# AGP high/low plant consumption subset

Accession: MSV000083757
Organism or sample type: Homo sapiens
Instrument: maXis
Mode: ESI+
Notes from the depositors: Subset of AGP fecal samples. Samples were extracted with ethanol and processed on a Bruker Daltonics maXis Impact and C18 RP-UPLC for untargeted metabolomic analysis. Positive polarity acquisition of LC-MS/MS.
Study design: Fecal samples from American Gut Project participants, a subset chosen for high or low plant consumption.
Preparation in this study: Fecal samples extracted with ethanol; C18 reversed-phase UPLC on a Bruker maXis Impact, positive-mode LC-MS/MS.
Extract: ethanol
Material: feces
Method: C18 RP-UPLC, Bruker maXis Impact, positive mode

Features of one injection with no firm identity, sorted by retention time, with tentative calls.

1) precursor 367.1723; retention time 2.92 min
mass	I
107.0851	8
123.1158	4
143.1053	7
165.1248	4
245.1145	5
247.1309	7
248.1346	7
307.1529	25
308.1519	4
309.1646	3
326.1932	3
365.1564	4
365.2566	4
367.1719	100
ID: Tentative composition C17H28NaO7+. Confidence 0.83.
Peak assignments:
- m/z 367.1719 C17H28NaO7+ (precursor)
- m/z 307.1529 C17H23O5+
- m/z 247.1309 C13H20NaO3+
- m/z 245.1145 C13H18NaO3+
- m/z 165.1248 C9H18NaO+
- m/z 123.1158 C9H15+
- m/z 107.0851 C8H11+

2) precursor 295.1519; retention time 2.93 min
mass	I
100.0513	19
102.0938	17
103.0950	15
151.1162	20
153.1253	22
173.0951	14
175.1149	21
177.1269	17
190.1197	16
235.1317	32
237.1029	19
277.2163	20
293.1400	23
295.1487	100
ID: Neutral losses: C2H4O2 to 235.1317. No formula scored well. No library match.

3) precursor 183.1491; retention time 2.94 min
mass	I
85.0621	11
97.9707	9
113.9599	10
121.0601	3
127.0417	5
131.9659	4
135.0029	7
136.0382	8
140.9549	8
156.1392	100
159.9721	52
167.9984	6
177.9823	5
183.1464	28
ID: The ion is C10H19N2O+. This scan alone may not settle the call.

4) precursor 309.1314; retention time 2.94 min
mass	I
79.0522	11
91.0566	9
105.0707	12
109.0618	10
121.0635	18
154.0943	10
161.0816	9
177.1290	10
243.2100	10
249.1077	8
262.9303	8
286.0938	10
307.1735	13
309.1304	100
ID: Low-mass fragments fit 161.0816 C8H9N4+. No formula scored well. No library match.

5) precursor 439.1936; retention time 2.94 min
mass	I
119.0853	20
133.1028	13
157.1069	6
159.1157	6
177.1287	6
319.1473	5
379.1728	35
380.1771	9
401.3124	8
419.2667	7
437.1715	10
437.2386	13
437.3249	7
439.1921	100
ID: Neutral losses: C2H4O2 to 379.1728. Low-mass fragments fit 119.0853 C9H11+. No formula scored well. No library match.

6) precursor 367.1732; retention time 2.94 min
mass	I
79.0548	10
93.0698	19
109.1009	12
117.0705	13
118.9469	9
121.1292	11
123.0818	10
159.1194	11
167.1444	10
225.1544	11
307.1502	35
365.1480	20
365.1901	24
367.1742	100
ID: Low-mass fragments fit 109.1009 C8H13+, 93.0698 C7H9+. No formula scored well. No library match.

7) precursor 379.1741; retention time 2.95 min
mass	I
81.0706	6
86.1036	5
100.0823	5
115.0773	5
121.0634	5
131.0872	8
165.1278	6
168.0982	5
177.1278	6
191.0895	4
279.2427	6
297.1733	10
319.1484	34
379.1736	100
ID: Tentative composition C18H28NaO7+. This scan alone may not settle the call.

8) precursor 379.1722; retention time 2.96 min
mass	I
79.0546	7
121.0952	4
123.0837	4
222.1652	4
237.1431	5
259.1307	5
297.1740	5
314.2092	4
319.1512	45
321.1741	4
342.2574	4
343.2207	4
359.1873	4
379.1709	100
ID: Tentative composition C18H28NaO7+. Confidence 0.82.
Peak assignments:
- m/z 379.1709 C18H28NaO7+ (precursor)
- m/z 319.1512 C16H24NaO5+
- m/z 259.1307 C14H20NaO3+
- m/z 79.0546 C6H7+

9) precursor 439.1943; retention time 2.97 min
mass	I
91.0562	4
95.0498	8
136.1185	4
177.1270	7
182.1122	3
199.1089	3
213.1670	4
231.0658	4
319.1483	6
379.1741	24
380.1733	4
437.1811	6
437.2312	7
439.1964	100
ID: Neutral losses: C2H4O2 to 379.1741. No formula scored well. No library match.

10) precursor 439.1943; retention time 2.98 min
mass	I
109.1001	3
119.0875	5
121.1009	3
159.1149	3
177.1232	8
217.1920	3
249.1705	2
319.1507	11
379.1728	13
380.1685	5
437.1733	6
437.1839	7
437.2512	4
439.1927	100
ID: Tentative composition C20H32NaO9+. This scan alone may not settle the call.

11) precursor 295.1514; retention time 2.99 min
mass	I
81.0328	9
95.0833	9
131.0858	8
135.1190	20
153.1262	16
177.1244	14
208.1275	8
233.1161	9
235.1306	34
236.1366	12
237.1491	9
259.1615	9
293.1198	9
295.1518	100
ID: Tentative composition C14H24NaO5+.

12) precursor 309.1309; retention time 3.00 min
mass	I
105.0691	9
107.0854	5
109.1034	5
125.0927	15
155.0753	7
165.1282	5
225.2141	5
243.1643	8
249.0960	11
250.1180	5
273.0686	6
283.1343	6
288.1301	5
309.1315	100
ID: Tentative composition C14H22NaO6+.

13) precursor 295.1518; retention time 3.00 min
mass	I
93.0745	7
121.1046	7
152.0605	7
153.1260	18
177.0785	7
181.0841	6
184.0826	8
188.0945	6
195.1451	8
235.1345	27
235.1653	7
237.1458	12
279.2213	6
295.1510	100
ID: The ion is C14H24NaO5+. This scan alone may not settle the call.

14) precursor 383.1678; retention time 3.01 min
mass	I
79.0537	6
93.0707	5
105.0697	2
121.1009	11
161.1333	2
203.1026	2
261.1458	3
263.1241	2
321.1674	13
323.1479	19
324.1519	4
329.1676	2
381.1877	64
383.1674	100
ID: C17H28NaO8+; most likely C17H28O8 as [M+Na]+. No structure assigned.

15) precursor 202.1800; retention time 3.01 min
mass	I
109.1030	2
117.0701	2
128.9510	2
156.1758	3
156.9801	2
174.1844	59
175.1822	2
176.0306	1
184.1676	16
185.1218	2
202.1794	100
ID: C11H24NO2+; most likely C11H23NO2 as [M+H]+. No structure assigned. This scan alone may not settle the call. Confidence 0.88.
Peak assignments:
- m/z 202.1794 C11H24NO2+ (precursor)
- m/z 174.1844 C10H24NO+

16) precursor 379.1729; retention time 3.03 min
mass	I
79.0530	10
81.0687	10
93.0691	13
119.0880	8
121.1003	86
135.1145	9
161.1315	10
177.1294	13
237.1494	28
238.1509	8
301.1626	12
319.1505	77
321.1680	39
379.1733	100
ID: Tentative composition C18H28NaO7+. This scan alone may not settle the call. Confidence 0.87.
Peak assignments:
- m/z 321.1680 C18H25O5+
- m/z 319.1505 C16H24NaO5+
- m/z 161.1315 C12H17+
- m/z 121.1003 C9H13+
- m/z 93.0691 C7H9+

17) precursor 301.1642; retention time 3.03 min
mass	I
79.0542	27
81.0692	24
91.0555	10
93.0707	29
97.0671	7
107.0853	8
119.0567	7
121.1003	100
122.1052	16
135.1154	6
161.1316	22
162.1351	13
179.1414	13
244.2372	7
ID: The ion is C15H25O6+. This scan alone may not settle the call. Confidence 0.94.
Peak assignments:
- m/z 161.1316 C12H17+
- m/z 121.1003 C9H13+
- m/z 107.0853 C8H11+
- m/z 81.0692 C6H9+
- m/z 79.0542 C6H7+

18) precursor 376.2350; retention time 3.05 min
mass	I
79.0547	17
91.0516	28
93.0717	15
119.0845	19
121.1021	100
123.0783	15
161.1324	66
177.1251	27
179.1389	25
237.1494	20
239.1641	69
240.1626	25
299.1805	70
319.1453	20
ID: Low-mass fragments fit 161.1324 C12H17+, 79.0547 C6H7+. No formula scored well. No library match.

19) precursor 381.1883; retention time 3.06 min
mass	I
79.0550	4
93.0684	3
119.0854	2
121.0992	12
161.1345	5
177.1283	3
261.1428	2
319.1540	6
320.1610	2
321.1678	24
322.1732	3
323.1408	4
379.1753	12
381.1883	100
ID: Tentative composition C18H30NaO7+. This scan alone may not settle the call.

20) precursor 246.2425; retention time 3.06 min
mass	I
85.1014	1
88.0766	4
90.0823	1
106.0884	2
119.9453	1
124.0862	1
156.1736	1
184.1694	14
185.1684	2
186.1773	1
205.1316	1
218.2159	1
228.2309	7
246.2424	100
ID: Tentative composition C14H32NO2+. This scan alone may not settle the call. Confidence 0.69.
Structure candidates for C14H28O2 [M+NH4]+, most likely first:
- 21% Myristic acid, CCCCCCCCCCCCCC(=O)O
- 79% not listed
Peak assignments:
- m/z 246.2424 C14H32NO2+ (precursor)
- m/z 228.2309 C14H30NO+
- m/z 184.1694 C11H22NO+
- m/z 156.1736 C10H22N+
- m/z 85.1014 C6H13+

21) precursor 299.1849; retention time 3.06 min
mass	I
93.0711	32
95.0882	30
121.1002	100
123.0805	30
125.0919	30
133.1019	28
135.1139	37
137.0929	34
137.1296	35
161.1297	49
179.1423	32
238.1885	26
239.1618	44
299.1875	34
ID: Tentative composition C16H27O5+. Much of the strong signal is not assigned to this ion.

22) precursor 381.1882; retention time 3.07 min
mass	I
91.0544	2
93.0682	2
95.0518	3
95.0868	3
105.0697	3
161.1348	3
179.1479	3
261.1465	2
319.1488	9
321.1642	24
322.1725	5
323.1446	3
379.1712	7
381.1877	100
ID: The ion is C18H30NaO7+. This scan alone may not settle the call.

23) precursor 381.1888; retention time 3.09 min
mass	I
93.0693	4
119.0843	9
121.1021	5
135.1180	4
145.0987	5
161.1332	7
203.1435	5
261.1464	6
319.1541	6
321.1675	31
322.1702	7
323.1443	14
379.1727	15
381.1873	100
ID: C18H30NaO7+; most likely C18H30O7 as [M+Na]+. No structure assigned. This scan alone may not settle the call. Confidence 0.91.
Structure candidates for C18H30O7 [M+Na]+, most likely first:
- 14% 2-[6-(2,4-diacetyloxybutyl)-3-methyloxan-2-yl]ethyl acetate, CC(=O)OCCC(CC1CCC(C)C(CCOC(C)=O)O1)OC(C)=O
- 86% not listed
Peak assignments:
- m/z 381.1873 C18H30NaO7+ (precursor)
- m/z 321.1675 C16H26NaO5+
- m/z 261.1464 C14H22NaO3+
- m/z 203.1435 C14H19O+
- m/z 119.0843 C9H11+
- m/z 93.0693 C7H9+

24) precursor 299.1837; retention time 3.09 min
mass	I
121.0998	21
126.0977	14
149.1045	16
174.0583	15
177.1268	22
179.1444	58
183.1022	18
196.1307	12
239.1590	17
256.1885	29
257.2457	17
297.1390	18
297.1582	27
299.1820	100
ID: No formula scored well. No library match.

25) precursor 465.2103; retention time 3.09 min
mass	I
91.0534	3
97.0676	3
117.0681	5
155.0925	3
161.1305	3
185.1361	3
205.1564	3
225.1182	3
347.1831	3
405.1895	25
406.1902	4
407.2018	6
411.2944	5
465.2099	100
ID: The ion is C22H34NaO9+. This scan alone may not settle the call. Confidence 0.93.
Peak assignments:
- m/z 465.2099 C22H34NaO9+ (precursor)
- m/z 407.2018 C20H32NaO7+
- m/z 405.1895 C22H29O7+
- m/z 205.1564 C12H22NaO+
- m/z 91.0534 C7H7+

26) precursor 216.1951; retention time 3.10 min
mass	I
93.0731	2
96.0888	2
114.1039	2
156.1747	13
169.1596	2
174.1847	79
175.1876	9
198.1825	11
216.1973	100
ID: Neutral losses: C2H2O to 174.1847, C2H4O2 to 156.1747. Candidate ion formulas, none certain: C12H26NO2+, score 0.91. The first would be C12H25NO2 as [M+H]+. If C12H26NO2+: peaks explained: 174.1847 C10H24NO+, 156.1747 C10H22N+. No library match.

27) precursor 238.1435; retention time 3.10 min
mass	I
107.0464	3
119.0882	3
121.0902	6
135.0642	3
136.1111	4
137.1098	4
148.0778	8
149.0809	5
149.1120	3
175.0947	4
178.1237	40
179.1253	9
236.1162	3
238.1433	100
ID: The ion is C13H20NO3+. This scan alone may not settle the call.

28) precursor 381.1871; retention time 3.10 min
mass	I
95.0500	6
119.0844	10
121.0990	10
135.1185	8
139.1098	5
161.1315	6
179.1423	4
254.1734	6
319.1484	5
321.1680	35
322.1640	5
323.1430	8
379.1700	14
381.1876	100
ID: Tentative composition C18H30NaO7+. Confidence 0.54.
Peak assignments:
- m/z 381.1876 C18H30NaO7+ (precursor)
- m/z 321.1680 C18H25O5+
- m/z 179.1423 C12H19O+
- m/z 161.1315 C12H17+
- m/z 139.1098 C7H16NaO+
- m/z 119.0844 C9H11+

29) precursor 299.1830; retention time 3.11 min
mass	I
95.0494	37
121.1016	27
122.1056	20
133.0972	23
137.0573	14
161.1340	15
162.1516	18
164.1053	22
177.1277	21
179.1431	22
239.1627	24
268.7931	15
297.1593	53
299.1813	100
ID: Neutral losses: C2H4O2 to 239.1627. Low-mass fragments fit 133.0972 C5H13N2O2+, 95.0494 C6H7O+. No formula scored well. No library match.
